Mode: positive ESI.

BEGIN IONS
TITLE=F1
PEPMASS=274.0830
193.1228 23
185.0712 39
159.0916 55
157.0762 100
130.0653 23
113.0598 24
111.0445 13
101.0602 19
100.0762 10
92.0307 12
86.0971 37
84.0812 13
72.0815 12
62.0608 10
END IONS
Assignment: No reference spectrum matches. Tentative formulas, best first: C13H12N3O4+ 0.10. Fragments with one fitting formula: 159.0916 C10H11N2+, 157.0762 C10H9N2+, 130.0653 C9H8N+, 113.0598 C6H9O2+, 111.0445 C6H7O2+, 101.0602 C5H9O2+, 100.0762 C5H10NO+, 86.0971 C5H12N+, 84.0812 C5H10N+, 72.0815 C4H10N+, 62.0608 C2H8NO+. Eluted at 7.7 min.

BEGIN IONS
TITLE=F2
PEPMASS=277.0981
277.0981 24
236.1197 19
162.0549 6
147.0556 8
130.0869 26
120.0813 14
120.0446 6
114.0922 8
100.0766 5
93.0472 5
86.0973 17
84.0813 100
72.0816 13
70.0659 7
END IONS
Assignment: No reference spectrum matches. Tentative formulas, best first: C17H13N2O2+ 0.09. Fragments with one fitting formula: 130.0869 C6H12NO2+, 120.0813 C8H10N+, 114.0922 C6H12NO+, 100.0766 C5H10NO+, 84.0813 C5H10N+, 70.0659 C4H8N+. Eluted at 7.7 min.

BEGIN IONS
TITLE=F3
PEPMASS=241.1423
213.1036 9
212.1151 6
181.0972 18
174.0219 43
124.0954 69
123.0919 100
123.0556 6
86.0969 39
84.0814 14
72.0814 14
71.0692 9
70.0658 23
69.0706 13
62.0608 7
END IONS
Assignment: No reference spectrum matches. No formula scored well. Fragments with one fitting formula: 123.0919 C7H11N2+, 86.0969 C5H12N+, 84.0814 C5H10N+, 72.0814 C4H10N+, 70.0658 C4H8N+, 69.0706 C5H9+, 62.0608 C2H8NO+. Eluted at 7.7 min.

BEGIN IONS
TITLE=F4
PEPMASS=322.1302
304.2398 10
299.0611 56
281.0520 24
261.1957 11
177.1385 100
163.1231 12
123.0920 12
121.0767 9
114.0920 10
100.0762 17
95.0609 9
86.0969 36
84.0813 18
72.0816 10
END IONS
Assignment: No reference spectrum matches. No formula scored well. Fragments with one fitting formula: 163.1231 C10H15N2+, 123.0920 C7H11N2+, 121.0767 C7H9N2+, 114.0920 C6H12NO+, 100.0762 C5H10NO+, 95.0609 C5H7N2+, 86.0969 C5H12N+, 84.0813 C5H10N+, 72.0816 C4H10N+. Eluted at 7.6 min.

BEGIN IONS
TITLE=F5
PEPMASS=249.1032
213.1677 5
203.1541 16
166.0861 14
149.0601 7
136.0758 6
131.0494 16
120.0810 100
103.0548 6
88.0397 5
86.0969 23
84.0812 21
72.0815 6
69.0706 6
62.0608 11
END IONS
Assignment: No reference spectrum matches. No formula scored well. Fragments with one fitting formula: 103.0548 C8H7+, 86.0969 C5H12N+, 84.0812 C5H10N+, 72.0815 C4H10N+, 69.0706 C5H9+, 62.0608 C2H8NO+. Eluted at 7.7 min.

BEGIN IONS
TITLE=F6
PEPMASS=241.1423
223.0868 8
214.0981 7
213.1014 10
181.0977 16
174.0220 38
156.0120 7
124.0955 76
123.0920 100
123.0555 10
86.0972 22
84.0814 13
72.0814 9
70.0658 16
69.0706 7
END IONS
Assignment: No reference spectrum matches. No formula scored well. Fragments with one fitting formula: 123.0920 C7H11N2+, 86.0972 C5H12N+, 84.0814 C5H10N+, 72.0814 C4H10N+, 70.0658 C4H8N+, 69.0706 C5H9+. Eluted at 7.7 min.

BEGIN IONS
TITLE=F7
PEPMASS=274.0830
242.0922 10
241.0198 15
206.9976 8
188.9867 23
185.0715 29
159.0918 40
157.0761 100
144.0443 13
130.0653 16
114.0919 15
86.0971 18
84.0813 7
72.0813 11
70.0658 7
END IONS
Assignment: Tentative composition C13H12N3O4+. (p = 0.54). Eluted at 7.6 min.
Chance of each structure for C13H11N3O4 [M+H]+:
  Pomalidomide, Nc1cccc2c1C(=O)N(C1CCC(O)=NC1=O)C2=O (21%)
  none of these (79%)
Peaks:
  185.0715 C11H9N2O+ (C2H3NO3 lost)
  159.0918 C10H11N2+
  157.0761 C10H9N2+
  144.0443 C9H6NO+
  130.0653 C9H8N+

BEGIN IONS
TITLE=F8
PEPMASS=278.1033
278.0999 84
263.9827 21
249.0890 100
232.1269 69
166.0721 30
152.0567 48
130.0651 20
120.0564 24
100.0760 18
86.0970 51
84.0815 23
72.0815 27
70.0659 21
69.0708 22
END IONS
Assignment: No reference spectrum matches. No formula scored well. Fragments with one fitting formula: 130.0651 C9H8N+, 100.0760 C5H10NO+, 84.0815 C5H10N+, 72.0815 C4H10N+, 70.0659 C4H8N+. Eluted at 7.6 min.

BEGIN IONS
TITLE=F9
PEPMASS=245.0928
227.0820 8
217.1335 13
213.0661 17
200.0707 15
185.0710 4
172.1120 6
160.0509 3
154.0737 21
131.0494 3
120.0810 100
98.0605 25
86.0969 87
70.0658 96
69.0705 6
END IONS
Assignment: Likely formula C13H12N2O3 ([M+H]+, ion C13H13N2O3+). (p = 0.73). Eluted at 7.7 min.
Peaks:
  227.0820 C13H11N2O2+ (H2O lost)
  213.0661 C12H9N2O2+ (CH4O lost)
  200.0707 C12H10NO2+ (CH3NO lost)
  154.0737 C7H10N2O2+•
  120.0810 C8H10N+
  98.0605 C5H8NO+
  70.0658 C4H8N+
  69.0705 C5H9+

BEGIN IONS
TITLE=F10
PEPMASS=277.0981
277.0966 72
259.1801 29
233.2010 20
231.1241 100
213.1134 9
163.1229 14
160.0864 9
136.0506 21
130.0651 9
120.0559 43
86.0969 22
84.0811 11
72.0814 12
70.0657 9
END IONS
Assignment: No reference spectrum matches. No formula scored well. Fragments with one fitting formula: 130.0651 C9H8N+, 120.0559 C6H6N3+, 86.0969 C5H12N+, 84.0811 C5H10N+, 72.0814 C4H10N+, 70.0657 C4H8N+. Eluted at 7.6 min.

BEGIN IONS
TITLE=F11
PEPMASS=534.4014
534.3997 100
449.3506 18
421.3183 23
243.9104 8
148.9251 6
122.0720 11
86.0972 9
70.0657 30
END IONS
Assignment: Tentative composition C29H52N5O4+. (p = 0.73). Eluted at 7.7 min.
Peaks:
  534.3997 C29H52N5O4+ precursor
  449.3506 C25H45N4O3+ (C4H7NO lost)
  421.3183 C23H41N4O3+
  122.0720 C6H8N3+
  86.0972 C5H12N+
  70.0657 C4H8N+

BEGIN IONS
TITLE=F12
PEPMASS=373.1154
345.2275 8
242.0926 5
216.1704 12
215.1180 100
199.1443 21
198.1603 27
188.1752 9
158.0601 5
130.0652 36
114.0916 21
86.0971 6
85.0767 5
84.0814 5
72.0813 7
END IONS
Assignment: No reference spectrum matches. No formula scored well. Fragments with one fitting formula: 130.0652 C9H8N+, 114.0916 C6H12NO+, 86.0971 C5H12N+, 72.0813 C4H10N+. Eluted at 7.6 min.

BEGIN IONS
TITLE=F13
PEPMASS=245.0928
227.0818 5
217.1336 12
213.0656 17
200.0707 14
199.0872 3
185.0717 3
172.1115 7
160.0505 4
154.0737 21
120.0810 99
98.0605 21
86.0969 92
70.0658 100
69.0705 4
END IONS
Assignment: Likely formula C13H12N2O3 ([M+H]+, ion C13H13N2O3+). (p = 0.73). Eluted at 7.7 min.
Peaks:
  227.0818 C13H11N2O2+ (H2O lost)
  213.0656 C12H9N2O2+ (CH4O lost)
  200.0707 C12H10NO2+ (CH3NO lost)
  154.0737 C7H10N2O2+•
  120.0810 C8H10N+
  98.0605 C5H8NO+
  70.0658 C4H8N+
  69.0705 C5H9+

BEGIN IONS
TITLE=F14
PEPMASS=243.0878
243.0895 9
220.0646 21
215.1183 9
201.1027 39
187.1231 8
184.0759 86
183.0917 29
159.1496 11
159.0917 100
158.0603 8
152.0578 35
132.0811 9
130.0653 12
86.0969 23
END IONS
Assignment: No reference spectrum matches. No formula scored well. Fragments with one fitting formula: 159.0917 C10H11N2+, 132.0811 C9H10N+, 130.0653 C9H8N+, 86.0969 C5H12N+. Eluted at 7.7 min.

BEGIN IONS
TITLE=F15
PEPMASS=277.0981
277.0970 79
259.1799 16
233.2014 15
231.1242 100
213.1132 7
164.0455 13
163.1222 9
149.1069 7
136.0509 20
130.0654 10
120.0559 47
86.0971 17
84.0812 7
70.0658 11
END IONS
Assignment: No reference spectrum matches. No formula scored well. Fragments with one fitting formula: 130.0654 C9H8N+, 120.0559 C6H6N3+, 86.0971 C5H12N+, 84.0812 C5H10N+, 70.0658 C4H8N+. Eluted at 7.6 min.

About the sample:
Organism: Caenorhabditis elegans
Instrument: Q Exactive HF
Material: spent medium (exo-metabolome)
Genotype: wild type (N2)
Method: MS2 acquisition: prm
Study: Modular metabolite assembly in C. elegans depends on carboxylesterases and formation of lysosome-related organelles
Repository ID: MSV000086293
